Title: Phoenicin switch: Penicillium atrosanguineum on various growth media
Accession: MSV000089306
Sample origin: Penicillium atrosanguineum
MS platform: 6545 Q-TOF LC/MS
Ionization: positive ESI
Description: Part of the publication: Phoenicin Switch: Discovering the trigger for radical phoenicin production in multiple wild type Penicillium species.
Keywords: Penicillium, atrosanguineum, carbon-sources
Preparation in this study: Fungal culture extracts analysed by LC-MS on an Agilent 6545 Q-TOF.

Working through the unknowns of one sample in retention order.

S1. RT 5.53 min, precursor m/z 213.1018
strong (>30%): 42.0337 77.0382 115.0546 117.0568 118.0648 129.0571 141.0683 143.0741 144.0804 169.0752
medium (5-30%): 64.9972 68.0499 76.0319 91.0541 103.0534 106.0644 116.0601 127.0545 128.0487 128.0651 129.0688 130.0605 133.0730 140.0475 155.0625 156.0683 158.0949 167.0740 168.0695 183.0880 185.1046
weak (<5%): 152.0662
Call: Ion formula probably C13H13N2O+. (p = 0.57).
Assigned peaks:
- 169.0752: C11H9N2+
- 156.0683: C10H8N2+•
- 129.0688: C10H9+
- 129.0571: C9H7N+•
- 128.0487: C9H6N+
- 127.0545: C10H7+
- 118.0648: C8H8N+
- 117.0568: C8H7N+•
- 115.0546: C9H7+
- 106.0644: C7H8N+
- 103.0534: C8H7+
- 91.0541: C7H7+
- 77.0382: C6H5+
- 68.0499: C4H6N+
- 42.0337: C2H4N+

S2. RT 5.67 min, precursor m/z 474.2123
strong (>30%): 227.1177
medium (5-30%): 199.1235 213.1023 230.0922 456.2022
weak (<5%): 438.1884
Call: Likely formula C26H27N5O4 ([M+H]+, ion C26H28N5O4+). Class: Diazanaphthalenes. (p = 0.70).
Assigned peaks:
- 456.2022: C26H26N5O3+
- 230.0922: C12H12N3O2+
- 227.1177: C14H15N2O+
- 213.1023: C13H13N2O+
- 199.1235: C13H15N2+

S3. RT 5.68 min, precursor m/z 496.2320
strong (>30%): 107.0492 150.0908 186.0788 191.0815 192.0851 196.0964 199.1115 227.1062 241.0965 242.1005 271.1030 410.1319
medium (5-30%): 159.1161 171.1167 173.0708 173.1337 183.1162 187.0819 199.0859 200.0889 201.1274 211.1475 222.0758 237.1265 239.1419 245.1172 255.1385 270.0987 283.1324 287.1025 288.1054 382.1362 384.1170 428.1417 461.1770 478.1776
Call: Ion formula probably C28H34NO7+. A better scan would help confirm this.

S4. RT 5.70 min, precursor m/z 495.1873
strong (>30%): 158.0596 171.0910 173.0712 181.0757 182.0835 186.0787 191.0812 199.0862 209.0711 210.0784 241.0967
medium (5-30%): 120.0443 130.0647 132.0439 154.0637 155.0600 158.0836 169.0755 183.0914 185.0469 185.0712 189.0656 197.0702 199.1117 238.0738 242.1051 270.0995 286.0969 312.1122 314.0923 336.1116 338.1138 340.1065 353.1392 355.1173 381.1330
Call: Likely calcium adduct ion: CaC15H38N3O10Cl+. (p = 0.53)

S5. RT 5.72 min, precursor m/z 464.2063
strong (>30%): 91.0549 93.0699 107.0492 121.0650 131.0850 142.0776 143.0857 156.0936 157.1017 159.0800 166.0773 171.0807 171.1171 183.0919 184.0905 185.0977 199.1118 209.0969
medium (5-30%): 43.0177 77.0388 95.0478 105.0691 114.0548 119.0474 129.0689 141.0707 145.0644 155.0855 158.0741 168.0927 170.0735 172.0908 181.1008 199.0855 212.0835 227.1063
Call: Ion formula probably C27H30NO6+. (p = 0.84).
Assigned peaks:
- 227.1063: C15H15O2+
- 212.0835: C14H12O2+•
- 209.0969: C15H13O+
- 199.1118: C14H15O+
- 181.1008: C14H13+
- 171.1171: C13H15+
- 171.0807: C12H11O+
- 168.0927: C13H12+•
- 166.0773: C13H10+•
- 159.0800: C11H11O+
- 157.1017: C12H13+
- 156.0936: C12H12+•
- 155.0855: C12H11+
- 145.0644: C10H9O+
- 143.0857: C11H11+
- 142.0776: C11H10+•
- 141.0707: C11H9+
- 131.0850: C10H11+
- 129.0689: C10H9+
- 121.0650: C8H9O+
- 114.0548: C5H8NO2+
- 107.0492: C7H7O+
- 105.0691: C8H9+
- 93.0699: C7H9+
- 91.0549: C7H7+
- 77.0388: C6H5+
- 43.0177: C2H3O+

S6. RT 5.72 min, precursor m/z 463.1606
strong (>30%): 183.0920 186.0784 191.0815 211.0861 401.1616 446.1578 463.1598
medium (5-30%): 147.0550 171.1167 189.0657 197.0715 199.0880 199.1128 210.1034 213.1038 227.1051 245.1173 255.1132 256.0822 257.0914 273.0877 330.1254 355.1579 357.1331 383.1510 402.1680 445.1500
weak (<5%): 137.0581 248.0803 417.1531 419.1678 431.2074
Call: Likely formula C24H22N4O6 ([M+H]+, ion C24H23N4O6+). (p = 0.81).
Assigned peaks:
- 463.1598: C24H23N4O6+ precursor
- 446.1578: C24H22N4O5+•
- 445.1500: C24H21N4O5+
- 401.1616: C23H21N4O3+
- 383.1510: C23H19N4O2+
- 330.1254: C22H18O3+•
- 273.0877: C14H13N2O4+
- 257.0914: C14H13N2O3+
- 256.0822: C11H14NO6+
- 255.1132: C15H15N2O2+
- 245.1173: C15H17O3+
- 227.1051: C13H13N3O+•
- 211.0861: C13H11N2O+
- 197.0715: C12H9N2O+
- 191.0815: C10H11N2O2+
- 189.0657: C10H9N2O2+
- 186.0784: C11H10N2O+•
- 183.0920: C12H11N2+
- 171.1167: C13H15+
- 147.0550: C8H7N2O+
Chance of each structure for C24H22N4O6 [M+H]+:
- CC(O)c1nc2ccccc2c(=O)n1C1CC2(OC1=O)c1ccccc1N1C(=O)C(C)N(O)C12 (in silico) 18%
- something else 82%

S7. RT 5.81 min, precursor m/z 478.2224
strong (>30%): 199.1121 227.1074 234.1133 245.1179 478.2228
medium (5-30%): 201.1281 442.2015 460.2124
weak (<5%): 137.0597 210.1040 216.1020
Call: Likely formula C28H31NO6 ([M+H]+, ion C28H32NO6+). (p = 0.80).
Assigned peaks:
- 478.2228: C28H32NO6+ precursor
- 460.2124: C28H30NO5+
- 442.2015: C28H28NO4+
- 245.1179: C15H17O3+
- 234.1133: C13H16NO3+
- 227.1074: C15H15O2+
- 216.1020: C13H14NO2+
- 201.1281: C14H17O+
- 199.1121: C14H15O+
- 137.0597: C8H9O2+

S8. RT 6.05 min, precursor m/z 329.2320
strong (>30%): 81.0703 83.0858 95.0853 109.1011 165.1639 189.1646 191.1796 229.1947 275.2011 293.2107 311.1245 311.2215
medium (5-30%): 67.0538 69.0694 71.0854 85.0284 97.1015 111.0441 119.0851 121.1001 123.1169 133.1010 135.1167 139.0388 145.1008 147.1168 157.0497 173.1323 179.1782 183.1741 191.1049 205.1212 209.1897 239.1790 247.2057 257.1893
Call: [M+H]+ of C18H32O5; best candidate, uncertain: CCCCCC1CCCCCC(O)CC(O)C(O)C=CC(=O)O1. (p = 0.67).
Assigned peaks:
- 311.2215: C18H31O4+
- 293.2107: C18H29O3+
- 275.2011: C18H27O2+
- 257.1893: C18H25O+
- 247.2057: C17H27O+
- 239.1790: C18H23+
- 229.1947: C17H25+
- 209.1897: C14H25O+
- 191.1796: C14H23+
- 183.1741: C12H23O+
- 173.1323: C13H17+
- 165.1639: C12H21+
- 157.0497: C7H9O4+
- 147.1168: C11H15+
- 145.1008: C11H13+
- 139.0388: C7H7O3+
- 135.1167: C10H15+
- 133.1010: C10H13+
- 123.1169: C9H15+
- 121.1001: C9H13+
- 119.0851: C9H11+
- 111.0441: C6H7O2+
- 109.1011: C8H13+
- 97.1015: C7H13+
- 95.0853: C7H11+
- 85.0284: C4H5O2+
- 83.0858: C6H11+
- 81.0703: C6H9+
- 71.0854: C5H11+
- 69.0694: C5H9+
- 67.0538: C5H7+
Chance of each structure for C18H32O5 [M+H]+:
- CCCCCC1CCCCCC(O)CC(O)C(O)C=CC(=O)O1 67%
- something else 33%

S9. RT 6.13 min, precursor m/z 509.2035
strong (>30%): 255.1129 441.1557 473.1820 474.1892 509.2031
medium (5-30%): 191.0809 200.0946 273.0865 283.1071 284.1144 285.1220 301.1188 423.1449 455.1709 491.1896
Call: Likely formula C26H28N4O7 ([M+H]+, ion C26H29N4O7+). (p = 0.85).
Assigned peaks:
- 509.2031: C26H29N4O7+ precursor
- 474.1892: C26H26N4O5+•
- 473.1820: C26H25N4O5+
- 455.1709: C26H23N4O4+
- 441.1557: C25H21N4O4+
- 301.1188: C16H17N2O4+
- 285.1220: C16H17N2O3+
- 283.1071: C16H15N2O3+
- 273.0865: C14H13N2O4+
- 255.1129: C15H15N2O2+
- 191.0809: C10H11N2O2+
Chance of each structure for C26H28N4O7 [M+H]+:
- COC(=O)C(CC1(O)c2ccccc2N2C(=O)C(C)(C)N(O)C21)n1c(C(C)O)nc2ccccc2c1=O (in silico) 16%
- something else 84%

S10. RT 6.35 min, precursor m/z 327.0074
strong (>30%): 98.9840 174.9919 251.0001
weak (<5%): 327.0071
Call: Ion formula probably C9H19Cl3O4P+. (p = 0.80).
Chance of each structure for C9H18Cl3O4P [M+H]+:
- Tris(2-chloropropyl) phosphate, CC(Cl)COP(=O)(OCC(C)Cl)OCC(C)Cl 39%
- Tris(1-chloro-2-propyl)phosphate, CC(CCl)OP(=O)(OC(C)CCl)OC(C)CCl 17%
- bis(1-chloropropan-2-yl) 2-chloropropyl phosphate, CC(Cl)COP(=O)(OC(C)CCl)OC(C)CCl 6%
- 1-chloropropan-2-yl bis(2-chloropropyl) phosphate, CC(Cl)COP(=O)(OCC(C)Cl)OC(C)CCl 4%
- Tris(3-chloropropyl) phosphate, O=P(OCCCCl)(OCCCCl)OCCCCl 4%
- something else 30%

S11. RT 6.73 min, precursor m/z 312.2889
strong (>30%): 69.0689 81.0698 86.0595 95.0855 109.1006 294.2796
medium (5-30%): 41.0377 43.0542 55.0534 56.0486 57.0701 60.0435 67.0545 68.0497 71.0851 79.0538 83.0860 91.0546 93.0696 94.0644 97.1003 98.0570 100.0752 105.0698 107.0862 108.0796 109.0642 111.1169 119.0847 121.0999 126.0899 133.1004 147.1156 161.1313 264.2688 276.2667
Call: A weak lead: SPB 19:2;O2, C19H37NO2, [M+H]+. (p = 0.86).
Assigned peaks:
- 294.2796: C19H36NO+
- 264.2688: C18H34N+
- 161.1313: C12H17+
- 133.1004: C10H13+
- 119.0847: C9H11+
- 111.1169: C8H15+
- 109.1006: C8H13+
- 109.0642: C7H9O+
- 107.0862: C8H11+
- 105.0698: C8H9+
- 100.0752: C5H10NO+
- 97.1003: C7H13+
- 95.0855: C7H11+
- 94.0644: C6H8N+
- 93.0696: C7H9+
- 91.0546: C7H7+
- 86.0595: C4H8NO+
- 83.0860: C6H11+
- 81.0698: C6H9+
- 79.0538: C6H7+
- 71.0851: C5H11+
- 69.0689: C5H9+
- 68.0497: C4H6N+
- 67.0545: C5H7+
- 60.0435: C2H6NO+
- 57.0701: C4H9+
- 56.0486: C3H6N+
- 55.0534: C4H7+
- 43.0542: C3H7+
- 41.0377: C3H5+

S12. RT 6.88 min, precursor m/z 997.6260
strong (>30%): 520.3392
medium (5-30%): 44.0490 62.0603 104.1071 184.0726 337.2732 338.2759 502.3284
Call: Low-mass fragments fit 104.1071 C5H14NO+, 62.0603 C2H8NO+, 44.0490 C2H6N+. Often a marker: 104.1071 (choline); isomers are possible.

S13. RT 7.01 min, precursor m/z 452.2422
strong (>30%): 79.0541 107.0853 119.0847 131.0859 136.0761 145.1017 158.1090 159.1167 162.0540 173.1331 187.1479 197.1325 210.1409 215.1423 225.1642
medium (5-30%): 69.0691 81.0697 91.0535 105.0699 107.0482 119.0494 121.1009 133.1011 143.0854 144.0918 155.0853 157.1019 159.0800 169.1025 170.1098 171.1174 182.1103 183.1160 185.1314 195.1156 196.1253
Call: Tentatively CC=C(C)C=C(C)C=CC=C(C)C=CC(=O)C(C)C(=O)NC(Cc1ccc(O)cc1)C(=O)O or a related isomer (C27H33NO5, [M+H]+). (p = 0.50).
Assigned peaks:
- 225.1642: C17H21+
- 215.1423: C15H19O+
- 210.1409: C16H18+•
- 197.1325: C15H17+
- 196.1253: C15H16+•
- 187.1479: C14H19+
- 185.1314: C14H17+
- 183.1160: C14H15+
- 173.1331: C13H17+
- 171.1174: C13H15+
- 170.1098: C13H14+•
- 162.0540: C9H8NO2+
- 159.1167: C12H15+
- 159.0800: C11H11O+
- 158.1090: C12H14+•
- 157.1019: C12H13+
- 155.0853: C12H11+
- 145.1017: C11H13+
- 143.0854: C11H11+
- 136.0761: C8H10NO+
- 133.1011: C10H13+
- 131.0859: C10H11+
- 121.1009: C9H13+
- 119.0847: C9H11+
- 119.0494: C8H7O+
- 107.0853: C8H11+
- 107.0482: C7H7O+
- 105.0699: C8H9+
- 91.0535: C7H7+
- 81.0697: C6H9+
- 79.0541: C6H7+
- 69.0691: C5H9+
Chance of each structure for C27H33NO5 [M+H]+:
- CC=C(C)C=C(C)C=CC=C(C)C=CC(=O)C(C)C(=O)NC(Cc1ccc(O)cc1)C(=O)O 40%
- something else 60%

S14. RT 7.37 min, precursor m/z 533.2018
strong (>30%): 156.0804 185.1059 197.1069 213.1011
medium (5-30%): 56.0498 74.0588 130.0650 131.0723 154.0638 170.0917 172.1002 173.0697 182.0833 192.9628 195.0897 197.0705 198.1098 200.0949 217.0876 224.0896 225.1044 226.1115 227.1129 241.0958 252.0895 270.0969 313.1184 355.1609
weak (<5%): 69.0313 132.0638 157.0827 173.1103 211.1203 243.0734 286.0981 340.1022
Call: Low-mass fragments fit 170.0917 C7H12N3O2+, 156.0804 C11H10N+, 130.0650 C9H8N+, 56.0498 C3H6N+.

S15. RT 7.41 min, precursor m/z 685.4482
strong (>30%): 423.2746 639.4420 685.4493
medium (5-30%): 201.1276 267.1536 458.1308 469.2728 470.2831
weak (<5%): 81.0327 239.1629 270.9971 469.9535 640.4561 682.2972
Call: Losses from the precursor: CH2O2 to 639.4420.

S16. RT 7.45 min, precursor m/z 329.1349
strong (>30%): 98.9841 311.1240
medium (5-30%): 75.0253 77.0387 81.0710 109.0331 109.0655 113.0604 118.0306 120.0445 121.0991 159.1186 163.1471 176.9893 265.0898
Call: Ion formula probably C17H22NaO5+. (p = 0.55).
Assigned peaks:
- 311.1240: C17H20NaO4+
- 163.1471: C12H19+
- 113.0604: C6H9O2+
- 109.0655: C7H9O+
- 77.0387: C6H5+
